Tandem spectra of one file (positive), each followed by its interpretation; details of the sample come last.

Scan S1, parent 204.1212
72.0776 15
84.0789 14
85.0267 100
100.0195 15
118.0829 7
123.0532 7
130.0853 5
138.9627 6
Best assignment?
Ion formula C9H18NO4+; adduct and structure open. A better scan would help confirm this. Retention 0.3 min.
Assigned peaks: 85.0267 C4H5O2+; 130.0853 C6H12NO2+ (C3H6O2 lost)

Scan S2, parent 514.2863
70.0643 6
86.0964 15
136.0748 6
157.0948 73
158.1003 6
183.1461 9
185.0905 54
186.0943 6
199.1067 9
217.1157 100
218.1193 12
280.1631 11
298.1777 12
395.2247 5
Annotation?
C23H40N5O8+; most likely C23H39N5O8 as [M+H]+. No structure assigned. A better scan would help confirm this. Retention 2.6 min.
Assigned peaks: 70.0643 C4H8N+; 86.0964 C5H12N+; 136.0748 C8H10NO+; 185.0905 C8H13N2O3+; 199.1067 C9H15N2O3+; 217.1157 C9H17N2O4+; 280.1631 C14H22N3O3+; 395.2247 C19H31N4O5+

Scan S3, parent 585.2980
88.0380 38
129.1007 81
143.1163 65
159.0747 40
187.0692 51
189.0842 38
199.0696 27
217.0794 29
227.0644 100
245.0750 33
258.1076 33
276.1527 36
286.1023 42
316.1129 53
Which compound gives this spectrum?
Small ions: 159.0747 C6H11N2O3+, 88.0380 C3H6NO2+. Formula: undetermined. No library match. Retention 2.9 min.

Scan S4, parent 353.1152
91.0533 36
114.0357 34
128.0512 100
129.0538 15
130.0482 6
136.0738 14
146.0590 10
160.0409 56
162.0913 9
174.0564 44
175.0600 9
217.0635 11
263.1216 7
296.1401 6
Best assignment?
[M+H]+ of C16H20N2O5S; best candidate, uncertain: Benzylpenicilloic acid, CC1(C)SC(C(NC(=O)Cc2ccccc2)C(=O)O)NC1C(=O)O. Retention 3.3 min.
Chance of each structure for C16H20N2O5S [M+H]+: Benzylpenicilloic acid, CC1(C)SC(C(NC(=O)Cc2ccccc2)C(=O)O)NC1C(=O)O: 0.64; CC1(C)C(C(=O)O)N2C(=O)C(NC(=O)Cc3ccccc3)C2[SH]1O: 0.07; none of these: 0.29
Assigned peaks: 91.0533 C7H7+; 114.0357 C5H8NS+; 128.0512 C6H10NS+; 130.0482 C5H8NO3+; 136.0738 C8H10NO+; 146.0590 C9H8NO+; 160.0409 C6H10NO2S+; 174.0564 C7H12NO2S+; 217.0635 C8H13N2O3S+

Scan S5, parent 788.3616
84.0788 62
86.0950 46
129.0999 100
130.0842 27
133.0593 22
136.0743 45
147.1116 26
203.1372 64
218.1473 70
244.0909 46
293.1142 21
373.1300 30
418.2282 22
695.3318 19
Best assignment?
Small ions: 147.1116 C6H15N2O2+, 86.0950 C5H12N+. Possible markers: 86.0950 (leucine or isoleucine immonium). Formula: undetermined. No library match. Retention 3.6 min.

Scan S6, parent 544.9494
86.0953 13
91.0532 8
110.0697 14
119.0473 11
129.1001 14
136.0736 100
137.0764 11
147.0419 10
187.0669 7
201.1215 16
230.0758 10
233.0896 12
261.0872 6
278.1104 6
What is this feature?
Small ions: 110.0697 C5H8N3+, 91.0532 C7H7+, 86.0953 C5H12N+. Formula: undetermined. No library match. Retention 3.7 min.

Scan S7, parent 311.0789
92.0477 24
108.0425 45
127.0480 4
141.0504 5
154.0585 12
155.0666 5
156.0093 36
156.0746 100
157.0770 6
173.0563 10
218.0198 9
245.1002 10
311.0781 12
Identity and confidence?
[M+H]+ of C12H14N4O4S, probably Sulfadimethoxine, COc1cc(NS(=O)(=O)c2ccc(N)cc2)nc(OC)n1. Retention 3.8 min.
Chance of each structure for C12H14N4O4S [M+H]+: Sulfadimethoxine, COc1cc(NS(=O)(=O)c2ccc(N)cc2)nc(OC)n1: 0.79; sulphamoprine, COc1cc(OC)nc(NS(=O)(=O)c2ccc(N)cc2)n1: 0.09; Sulfadoxine, COc1ncnc(NS(=O)(=O)c2ccc(N)cc2)c1OC: 0.05; none of these: 0.07
Assigned peaks: 156.0093 C6H6NO2S+ from *S(=O)(=O)c1ccc(N)cc1; 156.0746 C6H10N3O2+ from *Nc1cc(OC)nc(OC)n1; 173.0563 C9H7N3O+•; 218.0198 C6H8N3O4S+ from *S(=O)(=O)Nc1cc(OC)nc(OC)n1; 245.1002 C12H13N4O2+ (H2O2S lost); 311.0781 precursor

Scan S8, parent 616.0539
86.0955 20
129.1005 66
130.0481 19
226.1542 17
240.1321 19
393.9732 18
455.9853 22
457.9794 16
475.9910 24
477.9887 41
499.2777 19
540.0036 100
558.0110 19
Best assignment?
Small ions: 130.0481 C5H8NO3+, 86.0955 C5H12N+. Possible markers: 86.0955 (leucine or isoleucine immonium). Formula: undetermined. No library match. Retention 3.9 min.

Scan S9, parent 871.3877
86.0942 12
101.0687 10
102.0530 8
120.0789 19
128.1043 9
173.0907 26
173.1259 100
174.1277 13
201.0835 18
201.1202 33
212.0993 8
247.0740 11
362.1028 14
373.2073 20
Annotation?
Small ions: 120.0789 C8H10N+. Possible markers: 120.0789 (phenylalanine immonium). Formula: undetermined. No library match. Retention 4.2 min.

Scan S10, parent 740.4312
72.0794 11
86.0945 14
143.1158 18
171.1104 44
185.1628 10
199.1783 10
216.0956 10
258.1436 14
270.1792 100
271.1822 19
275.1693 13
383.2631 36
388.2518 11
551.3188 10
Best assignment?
Small ions: 72.0794 C4H10N+. Formula: undetermined. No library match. Retention 4.3 min.

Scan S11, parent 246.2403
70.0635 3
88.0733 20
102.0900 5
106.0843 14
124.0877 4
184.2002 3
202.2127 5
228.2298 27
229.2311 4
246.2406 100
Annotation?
Ion formula C14H32NO2+; adduct and structure open. A better scan would help confirm this. Retention 4.5 min.

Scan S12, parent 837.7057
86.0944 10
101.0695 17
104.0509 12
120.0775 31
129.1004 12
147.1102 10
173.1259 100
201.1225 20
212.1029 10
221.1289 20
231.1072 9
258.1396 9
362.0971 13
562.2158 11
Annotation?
Small ions: 101.0695 C4H9N2O+. Formula: undetermined. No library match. Retention 4.5 min.

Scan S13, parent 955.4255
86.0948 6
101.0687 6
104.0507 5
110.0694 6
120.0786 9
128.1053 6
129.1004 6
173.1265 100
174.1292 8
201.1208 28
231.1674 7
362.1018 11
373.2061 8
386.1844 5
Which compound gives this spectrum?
Small ions: 110.0694 C5H8N3+, 86.0948 C5H12N+. Formula: undetermined. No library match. Retention 4.6 min.

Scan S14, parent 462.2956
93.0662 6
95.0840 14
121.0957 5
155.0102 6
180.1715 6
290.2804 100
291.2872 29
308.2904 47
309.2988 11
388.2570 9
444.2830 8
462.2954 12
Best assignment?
Probably LPE O-18:3, C23H44NO6P, as [M+H]+. Retention 6.4 min.
Assigned peaks: 95.0840 C7H11+; 290.2804 C20H36N+; 308.2904 C20H38NO+; 388.2570 C20H39NO4P+ (C3H6O2 lost); 444.2830 C23H43NO5P+ (H2O lost); 462.2954 precursor

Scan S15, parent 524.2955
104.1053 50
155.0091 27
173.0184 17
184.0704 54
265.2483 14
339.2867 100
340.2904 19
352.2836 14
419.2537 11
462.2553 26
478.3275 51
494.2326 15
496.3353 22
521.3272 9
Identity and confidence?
Ion formula probably C24H47NO9P+. This spectrum alone may not be enough to confirm it. Retention 6.5 min.
Assigned peaks: 104.1053 C5H14NO+; 155.0091 C3H8O5P+; 184.0704 C9H12O4+•; 339.2867 C21H39O3+; 352.2836 C21H38NO3+; 419.2537 C21H40O6P+; 462.2553 C22H41NO7P+ (C2H6O2 lost)

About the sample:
Organism: Mus musculus
Instrument: maXis
Sex: female
Health: unhealthy (Salmonella infected)
Extract: 50% methanol
Material: feces
Treatment: Salmonella infection
Method: C18 reverse phase, positive ESI, Bruker maXis Impact
Time: day 15
Dataset: SEED - Mouse Fecal Samples
Repository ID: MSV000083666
